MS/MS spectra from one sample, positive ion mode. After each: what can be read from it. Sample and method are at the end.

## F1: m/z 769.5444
60.0802 3
86.0957 13 C5H12N+
89.0589 4
124.9989 8 C2H6O4P+
184.0724 100 C5H15NO4P+
185.0758 13
Interpretation: Ion C42H78N2O8P+, likely [M+NH4]+ of C42H74NO8P; structure open. Likely class: Glycerophospholipids. Estimated probability 0.72. tR 14.8 min.

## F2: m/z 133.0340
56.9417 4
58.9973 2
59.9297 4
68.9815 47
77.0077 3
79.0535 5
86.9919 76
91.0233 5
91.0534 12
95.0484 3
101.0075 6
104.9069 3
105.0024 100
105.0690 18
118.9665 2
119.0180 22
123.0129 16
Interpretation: Reads as magnesium adduct ion (MgC3H9O4+). Estimated probability 0.97. tR 14.8 min.

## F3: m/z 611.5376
55.0538 45 C4H7+
57.0330 35 C3H5O+
57.0694 100 C4H9+
67.0536 10 C5H7+
69.0693 63 C5H9+
71.0849 72 C5H11+
79.0535 4 C6H7+
81.0692 12 C6H9+
83.0848 55 C6H11+
85.1004 46 C6H13+
91.0537 5 C7H7+
93.0693 5 C7H9+
95.0847 12 C7H11+
97.1003 40 C7H13+
99.1158 4
105.0691 4 C8H9+
107.0847 3
109.1004 6 C8H13+
111.1159 18 C8H15+
119.0846 4 C9H11+
121.1001 4
123.1163 2
125.1318 5 C9H17+
131.0844 2
133.1005 2
135.1163 3
151.0745 6 C9H11O2+
152.0779 2
611.5336 5 C41H71O3+ precursor
Interpretation: Ion formula probably C41H71O3+. Another ion of the same compound would help confirm this. Estimated probability 0.57. tR 14.8 min.

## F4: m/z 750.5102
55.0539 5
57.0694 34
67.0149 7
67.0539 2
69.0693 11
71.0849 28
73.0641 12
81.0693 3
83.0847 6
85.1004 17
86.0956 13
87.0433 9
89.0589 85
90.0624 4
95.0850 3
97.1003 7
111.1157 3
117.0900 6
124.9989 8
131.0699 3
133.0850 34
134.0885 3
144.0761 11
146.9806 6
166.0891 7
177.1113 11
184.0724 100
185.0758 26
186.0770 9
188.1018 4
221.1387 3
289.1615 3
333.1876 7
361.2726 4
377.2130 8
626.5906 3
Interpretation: By mass alone: 144.0761 C5H10N3O2+, 133.0850 C6H13O3+, 117.0900 C6H13O2+, 97.1003 C7H13+, 89.0589 C4H9O2+, 87.0433 C4H7O2+, 86.0956 C5H12N+, 85.1004 C6H13+, 83.0847 C6H11+, 73.0641 C4H9O+, 71.0849 C5H11+, 69.0693 C5H9+, 57.0694 C4H9+. Possible markers: 133.0850 (polyethylene glycol unit), 89.0589 (polyethylene glycol unit). tR 14.8 min.

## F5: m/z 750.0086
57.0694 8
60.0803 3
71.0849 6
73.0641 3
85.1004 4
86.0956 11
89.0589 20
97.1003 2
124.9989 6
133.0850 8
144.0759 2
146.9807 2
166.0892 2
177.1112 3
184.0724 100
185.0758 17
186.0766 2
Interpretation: By mass alone: 133.0850 C6H13O3+, 89.0589 C4H9O2+, 86.0956 C5H12N+, 71.0849 C5H11+, 57.0694 C4H9+. Possible markers: 89.0589 (polyethylene glycol unit). tR 14.8 min.

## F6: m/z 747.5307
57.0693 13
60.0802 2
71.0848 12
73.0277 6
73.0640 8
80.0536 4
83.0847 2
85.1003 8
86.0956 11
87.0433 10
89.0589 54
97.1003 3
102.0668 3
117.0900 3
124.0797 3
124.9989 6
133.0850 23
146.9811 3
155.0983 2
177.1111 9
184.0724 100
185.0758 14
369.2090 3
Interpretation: By mass alone: 133.0850 C6H13O3+, 89.0589 C4H9O2+, 87.0433 C4H7O2+, 86.0956 C5H12N+, 85.1003 C6H13+, 73.0640 C4H9O+, 73.0277 C3H5O2+, 71.0848 C5H11+, 57.0693 C4H9+. Possible markers: 133.0850 (polyethylene glycol unit), 89.0589 (polyethylene glycol unit). tR 14.8 min.

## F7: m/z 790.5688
55.0538 7 C4H7+
57.0695 7 C4H9+
67.0536 10 C5H7+
69.0329 11 C4H5O+
69.0692 9 C5H9+
71.0725 5
71.0848 3
79.0536 7 C6H7+
81.0692 11 C6H9+
83.0848 10 C6H11+
86.0957 55 C5H12N+
93.0689 9 C7H9+
95.0848 12 C7H11+
97.0641 4
97.1004 4 C7H13+
107.0844 8 C8H11+
109.1005 5 C8H13+
121.0998 5 C9H13+
124.9990 5
135.1157 4
146.9807 100 C2H5NaO4P+
184.0723 64
185.0759 12
186.0763 7
279.2674 16
607.5033 8
731.4964 16
Interpretation: A weak lead: PC O-36:4, C44H82NO7P, [M+Na]+. Estimated probability 0.52. tR 14.8 min.

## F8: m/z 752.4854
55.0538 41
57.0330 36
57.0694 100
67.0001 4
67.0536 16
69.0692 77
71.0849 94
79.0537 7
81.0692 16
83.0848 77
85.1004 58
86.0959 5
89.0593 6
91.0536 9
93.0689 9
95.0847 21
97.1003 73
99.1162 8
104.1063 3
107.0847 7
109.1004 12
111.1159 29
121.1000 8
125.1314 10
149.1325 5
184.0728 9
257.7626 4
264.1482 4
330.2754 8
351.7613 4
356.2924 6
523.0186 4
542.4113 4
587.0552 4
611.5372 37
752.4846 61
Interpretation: By mass alone: 125.1314 C9H17+, 121.1000 C9H13+, 111.1159 C8H15+, 109.1004 C8H13+, 107.0847 C8H11+, 99.1162 C7H15+, 97.1003 C7H13+, 95.0847 C7H11+, 93.0689 C7H9+, 91.0536 C7H7+, 89.0593 C4H9O2+, 85.1004 C6H13+, 83.0848 C6H11+, 81.0692 C6H9+, 79.0537 C6H7+, 71.0849 C5H11+, 69.0692 C5H9+, 67.0536 C5H7+, 57.0694 C4H9+, 57.0330 C3H5O+, 55.0538 C4H7+. Tentative formulas, best first: C48H66NO6+, score 0.44. tR 14.8 min.

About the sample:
Organism: Homo sapiens
MS platform: Orbitrap Fusion Lumos
Sample metadata: group: suite 1 material A; material: plasma (NIST RM 8231 suite); extract: cold ethanol protein precipitation; method: C18 HSS T3, positive mode
Project: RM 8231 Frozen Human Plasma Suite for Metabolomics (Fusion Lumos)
